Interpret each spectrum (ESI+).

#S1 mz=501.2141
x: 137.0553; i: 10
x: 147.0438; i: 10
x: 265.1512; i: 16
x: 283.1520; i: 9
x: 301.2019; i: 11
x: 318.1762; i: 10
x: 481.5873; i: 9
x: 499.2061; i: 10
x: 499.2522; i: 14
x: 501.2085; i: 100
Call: Best ion formula, uncertain: C25H34NaO9+. Another ion of the same compound would help confirm this. Retention time: 3.1 min.

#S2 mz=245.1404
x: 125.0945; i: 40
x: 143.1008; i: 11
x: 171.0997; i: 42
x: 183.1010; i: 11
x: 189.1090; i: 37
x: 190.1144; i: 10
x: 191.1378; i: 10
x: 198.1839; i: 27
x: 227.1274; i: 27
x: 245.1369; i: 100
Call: Best ion formula, uncertain: C12H21O5+. A better scan would help confirm this. Retention time: 3.0 min.
Peak formulas, by exact mass: 245.1369 precursor | 227.1274 C12H19O4+ | 189.1090 C9H17O4+ | 183.1010 C10H15O3+ | 171.0997 C9H15O3+ | 125.0945 C8H13O+

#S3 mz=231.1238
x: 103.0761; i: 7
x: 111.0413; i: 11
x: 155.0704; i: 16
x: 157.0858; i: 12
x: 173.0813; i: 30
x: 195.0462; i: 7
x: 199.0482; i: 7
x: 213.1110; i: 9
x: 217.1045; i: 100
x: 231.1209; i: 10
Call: Best ion formula, uncertain: C11H19O5+. A better scan would help confirm this. Retention time: 2.6 min.
Peak formulas, by exact mass: 231.1209 precursor | 217.1045 C10H17O5+ | 213.1110 C11H17O4+ | 173.0813 C8H13O4+ | 157.0858 C8H13O3+ | 155.0704 C8H11O3+ | 103.0761 C5H11O2+

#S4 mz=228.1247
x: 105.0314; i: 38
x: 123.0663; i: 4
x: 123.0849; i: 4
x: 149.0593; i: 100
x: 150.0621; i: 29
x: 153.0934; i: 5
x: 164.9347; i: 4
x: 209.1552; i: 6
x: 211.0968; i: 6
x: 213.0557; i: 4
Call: [M+NH4]+ of C11H14O4; best candidate, uncertain: 2-(2-Hydroxyethoxy)ethyl benzoate, O=C(OCCOCCO)c1ccccc1. A better scan would help confirm this. Retention time: 3.2 min.
Peak formulas, by exact mass: 211.0968 C11H15O4+ | 149.0593 C9H9O2+ | 123.0663 C4H11O4+ | 105.0314 C7H5O+
Structure candidates for C11H14O4 [M+NH4]+, most likely first: 2-(2-Hydroxyethoxy)ethyl benzoate, O=C(OCCOCCO)c1ccccc1 (0.60) | not listed (0.40)

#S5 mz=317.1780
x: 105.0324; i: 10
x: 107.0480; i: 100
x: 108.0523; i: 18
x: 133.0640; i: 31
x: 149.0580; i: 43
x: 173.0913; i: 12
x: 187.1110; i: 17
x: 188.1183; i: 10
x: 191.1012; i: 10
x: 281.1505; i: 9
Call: Best ion formula, uncertain: C19H25O4+. Retention time: 3.1 min.
Peak formulas, by exact mass: 281.1505 C19H21O2+ | 187.1110 C13H15O+ | 149.0580 C9H9O2+ | 133.0640 C9H9O+ | 107.0480 C7H7O+ | 105.0324 C7H5O+

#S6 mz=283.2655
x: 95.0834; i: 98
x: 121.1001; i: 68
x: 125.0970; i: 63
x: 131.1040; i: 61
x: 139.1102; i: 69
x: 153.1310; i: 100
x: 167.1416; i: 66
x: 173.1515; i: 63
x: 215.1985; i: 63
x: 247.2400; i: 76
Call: Best ion formula, uncertain: C18H35O2+. A better scan would help confirm this. Retention time: 1.7 min.
Peak formulas, by exact mass: 247.2400 C18H31+ | 215.1985 C13H27O2+ | 173.1515 C10H21O2+ | 167.1416 C11H19O+ | 139.1102 C9H15O+ | 131.1040 C7H15O2+ | 125.0970 C8H13O+ | 121.1001 C9H13+ | 95.0834 C7H11+

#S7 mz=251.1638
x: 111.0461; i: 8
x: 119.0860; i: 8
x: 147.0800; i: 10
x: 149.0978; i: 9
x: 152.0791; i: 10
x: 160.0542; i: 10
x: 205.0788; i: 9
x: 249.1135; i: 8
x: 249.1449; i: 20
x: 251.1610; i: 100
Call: Best ion formula, uncertain: C15H23O3+. Retention time: 3.3 min.

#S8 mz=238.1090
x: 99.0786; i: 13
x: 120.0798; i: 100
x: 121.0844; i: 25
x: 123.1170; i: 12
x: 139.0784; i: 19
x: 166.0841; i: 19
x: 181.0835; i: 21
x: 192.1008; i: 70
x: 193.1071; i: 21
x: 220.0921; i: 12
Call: Tentatively N-lactoyl-phenylalanine, CC(O)C(=O)NC(Cc1ccccc1)C(=O)O or a related isomer (C12H15NO4, [M+H]+). Retention time: 2.8 min.
Peak formulas, by exact mass: 192.1008 C11H14NO2+ | 181.0835 C10H13O3+ | 166.0841 C9H12NO2+ | 123.1170 C9H15+ | 120.0798 C8H10N+ | 99.0786 C6H11O+
Structure candidates for C12H15NO4 [M+H]+, most likely first: N-lactoyl-phenylalanine, CC(O)C(=O)NC(Cc1ccccc1)C(=O)O (0.22) | 2-[(2-methoxyacetyl)amino]-3-phenylpropanoic acid, COCC(=O)NC(Cc1ccccc1)C(=O)O (0.06) | 3-hydroxypropionyl phenylalanine, O=C(CCO)NC(Cc1ccccc1)C(=O)O (0.04) | not listed (0.68)

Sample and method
Organism: Homo sapiens
Acquired on: maXis
Preparation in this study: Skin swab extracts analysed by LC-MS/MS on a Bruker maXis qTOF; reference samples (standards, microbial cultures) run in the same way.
Material: skin swab
Data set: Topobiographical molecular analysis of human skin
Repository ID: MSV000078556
